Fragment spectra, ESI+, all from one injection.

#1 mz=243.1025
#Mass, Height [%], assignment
145.0766, 18.1, C9H9N2+ (loss of C2H2N4O)
155.0498, 16.0, 
170.0710, 22.9, C10H8N3+ (loss of CH3N3O)
172.0865, 100.0, C10H10N3+ (loss of CHN3O)
173.0892, 13.6, 
198.0660, 72.4, 
199.0700, 11.4, 
200.0797, 12.0, 
216.0778, 71.1, 
217.0779, 16.9, 
Call: Likely formula C11H10N6O ([M+H]+, ion C11H11N6O+). Confidence 0.71. RT = 105 s

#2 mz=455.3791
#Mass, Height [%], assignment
119.0851, 35.2, C9H11+
145.1011, 31.6, C11H13+
175.1475, 33.9, C13H19+
187.1503, 38.0, 
189.1645, 42.9, C14H21+
191.1771, 46.6, C14H23+
201.1638, 39.7, C15H21+
203.1780, 49.6, C15H23+
205.1594, 39.2, C14H21O+
285.2438, 100.0, C17H33O3+ (loss of C10H18O2)
Call: Best ion formula, uncertain: C27H51O5+. RT = 271 s

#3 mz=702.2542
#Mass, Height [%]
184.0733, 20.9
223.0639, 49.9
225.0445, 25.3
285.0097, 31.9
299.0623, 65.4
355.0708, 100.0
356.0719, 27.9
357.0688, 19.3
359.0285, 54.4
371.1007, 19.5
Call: Reads as siloxane background ion. Confidence 0.95. RT = 755 s

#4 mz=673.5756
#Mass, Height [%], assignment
109.1002, 11.1, C8H13+
147.1169, 11.9, C11H15+
175.1491, 11.3, C13H19+
184.0740, 15.1, 
201.1669, 10.9, 
247.1667, 15.5, C16H23O2+
339.2696, 18.8, C24H35O+
356.2911, 14.0, 
357.2782, 100.0, C24H37O2+
358.2820, 31.5, 
Call: Best ion formula, uncertain: C43H77O5+. Confidence 0.64. RT = 759 s.
Possible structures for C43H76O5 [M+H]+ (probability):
  CCCCCCCCCCCCCCCCCCC(=O)OC1CCC2(C)C(CCC3C2CC(O)C2(C)C(C(C)CCC(=O)O)CCC32)C1, p=0.38
  other, p=0.62

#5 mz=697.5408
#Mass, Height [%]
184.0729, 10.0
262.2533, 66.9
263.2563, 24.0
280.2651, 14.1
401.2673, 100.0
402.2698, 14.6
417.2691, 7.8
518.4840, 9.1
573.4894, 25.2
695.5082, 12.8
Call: Best ion formula, uncertain: C42H74NaO6+. A better scan would help confirm this. RT = 770 s

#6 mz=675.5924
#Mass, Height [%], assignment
109.1000, 7.5, C8H13+
175.1504, 7.7, 
184.0741, 14.5, 
193.1202, 9.0, C12H17O2+
221.1523, 9.2, C14H21O2+
247.1696, 12.3, C16H23O2+
261.1908, 11.4, 
357.2771, 100.0, C24H37O2+
358.2832, 14.6, 
673.4708, 9.4, 
Call: Best ion formula, uncertain: C43H79O5+. Confidence 0.54. RT = 779 s

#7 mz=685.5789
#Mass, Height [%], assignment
95.0850, 29.0, C7H11+
112.9999, 32.8, 
135.1201, 39.8, 
261.2219, 26.8, C18H29O+
313.2813, 29.8, 
323.2570, 48.2, C20H35O3+
403.2808, 29.7, C25H39O4+
573.4875, 100.0, C37H65O4+ (loss of C7H12O)
682.5521, 58.0, 
683.5393, 47.5, 
Call: Best ion formula, uncertain: C44H77O5+. Confidence 0.51. RT = 883 s

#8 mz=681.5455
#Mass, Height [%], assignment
125.0215, 4.3, C6H5O3+
401.2659, 100.0, C25H37O4+
402.2700, 22.0, 
403.2693, 3.2, 
Call: Best ion formula, uncertain: C44H73O5+. A better scan would help confirm this. Confidence 0.79. RT = 888 s

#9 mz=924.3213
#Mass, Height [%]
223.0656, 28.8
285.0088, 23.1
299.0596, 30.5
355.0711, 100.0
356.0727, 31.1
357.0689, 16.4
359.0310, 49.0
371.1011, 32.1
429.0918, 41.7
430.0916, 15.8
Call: Reads as siloxane background ion. Confidence 0.95. RT = 903 s

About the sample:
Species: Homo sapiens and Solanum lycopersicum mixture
Acquired on: maXis
Preparation in this study: Extraction in 70/30 MeOH/water, Oasis HLB SPE, resuspension with amitriptyline internal standard. UHPLC on Kinetex C18 or C18 polar columns, Maxis II qTOF, positive mode, triplicate injections.
Material: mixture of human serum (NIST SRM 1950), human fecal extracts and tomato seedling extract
Serum percent: 25
Extract: 70/30 methanol/water, SPE Oasis HLB
Project: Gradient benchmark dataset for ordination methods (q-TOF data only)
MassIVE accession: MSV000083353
